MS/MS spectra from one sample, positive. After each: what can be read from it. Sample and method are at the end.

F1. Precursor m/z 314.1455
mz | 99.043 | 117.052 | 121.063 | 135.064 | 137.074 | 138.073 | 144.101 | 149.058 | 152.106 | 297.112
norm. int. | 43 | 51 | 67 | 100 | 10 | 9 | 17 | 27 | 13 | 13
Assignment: Unassigned. tR 23 s.

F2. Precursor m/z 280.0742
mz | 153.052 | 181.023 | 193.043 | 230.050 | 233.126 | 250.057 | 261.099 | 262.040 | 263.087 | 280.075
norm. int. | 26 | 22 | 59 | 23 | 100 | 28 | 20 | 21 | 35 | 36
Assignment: No confident match or formula. tR 75 s.

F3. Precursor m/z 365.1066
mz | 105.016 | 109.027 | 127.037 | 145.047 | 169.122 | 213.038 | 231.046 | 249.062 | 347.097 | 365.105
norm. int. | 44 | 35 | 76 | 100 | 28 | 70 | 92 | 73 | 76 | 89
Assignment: Best ion formula, uncertain: C14H21O11+. A better scan would help confirm this. tR 80 s.

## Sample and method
Sample origin: Citrus sinensis
Instrument: maXis 4G
Preparation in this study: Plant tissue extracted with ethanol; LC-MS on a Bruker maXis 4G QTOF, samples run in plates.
Material: Roots
Hlb disease rating: 4
Genotype: rootstock: Cleopatra Mandarin
Strain: Temple
Data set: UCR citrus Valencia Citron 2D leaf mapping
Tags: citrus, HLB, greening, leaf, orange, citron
